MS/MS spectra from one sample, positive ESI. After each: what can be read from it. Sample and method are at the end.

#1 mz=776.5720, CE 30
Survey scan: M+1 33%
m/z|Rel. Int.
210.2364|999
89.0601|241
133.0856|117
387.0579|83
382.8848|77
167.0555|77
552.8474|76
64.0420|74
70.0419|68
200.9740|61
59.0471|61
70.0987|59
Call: Small ions: 133.0856 C6H13O3+, 89.0601 C4H9O2+. Possible markers: 89.0601 (polyethylene glycol unit). Retention 26.6 min.

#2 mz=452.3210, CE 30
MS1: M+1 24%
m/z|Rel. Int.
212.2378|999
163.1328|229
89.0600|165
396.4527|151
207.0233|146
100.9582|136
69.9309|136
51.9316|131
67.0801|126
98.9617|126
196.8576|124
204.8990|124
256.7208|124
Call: Ranked ion formulas (unconfirmed): C22H46NO8+ (score 0.74, explains 41%). Top candidate: [M+NH4]+ of C22H42O8. If C22H46NO8+: assigned ions: 212.2378 C14H30N+, 163.1328 C8H19O3+, 89.0600 C4H9O2+. Retention 26.6 min.

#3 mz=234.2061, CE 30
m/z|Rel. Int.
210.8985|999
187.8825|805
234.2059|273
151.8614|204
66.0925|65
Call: Likely inorganic or metal-containing ion. Estimated probability 0.80. The spectrum may be mixed. Retention 26.6 min.

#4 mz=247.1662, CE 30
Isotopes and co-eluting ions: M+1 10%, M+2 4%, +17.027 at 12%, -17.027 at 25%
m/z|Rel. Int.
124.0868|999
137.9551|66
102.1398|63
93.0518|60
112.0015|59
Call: The ion at 124.0868 would be the monomer if this is a proton-bound dimer. Small ions: 124.0868 C6H10N3+. Ranked ion formulas (unconfirmed): C12H19N6+ (score 0.30, explains 50%). Retention 26.7 min.

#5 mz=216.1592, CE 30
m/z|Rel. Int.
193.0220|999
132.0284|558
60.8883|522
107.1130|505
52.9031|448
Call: Tentative composition C11H22NO3+. Some main peaks are unassigned, so the spectrum may be mixed. The spectrum may be mixed. Retention 26.7 min.

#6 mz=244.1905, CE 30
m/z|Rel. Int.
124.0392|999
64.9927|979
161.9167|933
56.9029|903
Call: Ion formula C13H26NO3+; adduct and structure open. A better scan would help confirm this. Some main peaks are unassigned, so the spectrum may be mixed. The spectrum may be mixed. Retention 26.7 min.

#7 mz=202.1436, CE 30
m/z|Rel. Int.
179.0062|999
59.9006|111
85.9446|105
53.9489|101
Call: Tentative composition C10H20NO3+. Some main peaks are unassigned, so the spectrum may be mixed. The spectrum may be mixed. Retention 26.7 min.

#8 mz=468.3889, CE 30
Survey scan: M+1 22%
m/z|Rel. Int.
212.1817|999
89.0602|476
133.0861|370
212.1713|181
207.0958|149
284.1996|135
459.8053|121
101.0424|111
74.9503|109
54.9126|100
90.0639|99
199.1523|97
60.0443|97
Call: Small ions: 133.0861 C6H13O3+, 89.0602 C4H9O2+, 60.0443 C2H6NO+. Possible markers: 133.0861 (polyethylene glycol unit), 89.0602 (polyethylene glycol unit). Retention 26.8 min.

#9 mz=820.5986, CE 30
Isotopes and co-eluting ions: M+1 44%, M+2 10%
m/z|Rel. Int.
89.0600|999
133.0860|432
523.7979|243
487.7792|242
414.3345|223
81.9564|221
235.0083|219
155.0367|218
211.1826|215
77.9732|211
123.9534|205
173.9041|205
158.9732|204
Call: Small ions: 133.0860 C6H13O3+, 89.0600 C4H9O2+. Possible markers: 133.0860 (polyethylene glycol unit), 89.0600 (polyethylene glycol unit). Retention 26.8 min.

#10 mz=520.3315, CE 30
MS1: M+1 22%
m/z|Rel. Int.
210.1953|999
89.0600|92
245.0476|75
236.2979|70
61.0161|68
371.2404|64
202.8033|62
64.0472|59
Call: Tentative composition C22H50NO12+. A better scan would help confirm this. Some main peaks are unassigned, so the spectrum may be mixed. Retention 26.9 min.

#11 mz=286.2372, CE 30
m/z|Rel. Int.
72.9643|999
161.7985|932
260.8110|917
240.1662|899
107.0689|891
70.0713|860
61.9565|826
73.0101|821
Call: Tentative composition C16H32NO3+. Some main peaks are unassigned, so the spectrum may be mixed. The spectrum may be mixed. Retention 26.9 min.

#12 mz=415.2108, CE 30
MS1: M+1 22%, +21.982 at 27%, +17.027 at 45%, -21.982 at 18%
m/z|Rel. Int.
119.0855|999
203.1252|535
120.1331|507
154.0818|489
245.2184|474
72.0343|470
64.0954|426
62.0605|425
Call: Tentative composition C24H31O6+. Some main peaks are unassigned, so the spectrum may be mixed. Retention 26.9 min.

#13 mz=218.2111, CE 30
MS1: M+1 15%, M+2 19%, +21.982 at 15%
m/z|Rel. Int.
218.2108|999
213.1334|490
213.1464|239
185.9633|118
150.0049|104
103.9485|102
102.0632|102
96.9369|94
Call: Tentative composition C12H28NO2+. Retention 26.9 min.

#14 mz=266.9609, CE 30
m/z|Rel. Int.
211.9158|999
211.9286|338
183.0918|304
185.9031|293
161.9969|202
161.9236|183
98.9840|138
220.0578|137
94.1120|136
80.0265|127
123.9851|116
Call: Likely inorganic or metal-containing ion. Estimated probability 0.65. The spectrum may be mixed. Retention 26.9 min.

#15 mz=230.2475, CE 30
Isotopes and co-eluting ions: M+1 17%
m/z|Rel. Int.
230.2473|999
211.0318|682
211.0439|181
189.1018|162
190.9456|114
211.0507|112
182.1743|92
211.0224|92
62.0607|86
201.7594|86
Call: Tentative composition C14H32NO+. Some main peaks are unassigned, so the spectrum may be mixed. Retention 26.9 min.

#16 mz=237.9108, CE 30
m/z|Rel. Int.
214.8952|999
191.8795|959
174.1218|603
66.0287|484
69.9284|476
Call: Likely inorganic or metal-containing ion. Estimated probability 0.65. The spectrum may be mixed. Retention 26.9 min.

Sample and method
MS platform: Thermo Q Exactive HF-X Orbitrap
Run type: pooled QC
Method: reversed phase C30, polarity switching
This injection: chromatography: Reversed phase; Thermo Accucore C30 (150 x 2.1 mm, 2.6 µm); sample source: Plasma VLDL Fraction; sec fraction: QC Pool
Title: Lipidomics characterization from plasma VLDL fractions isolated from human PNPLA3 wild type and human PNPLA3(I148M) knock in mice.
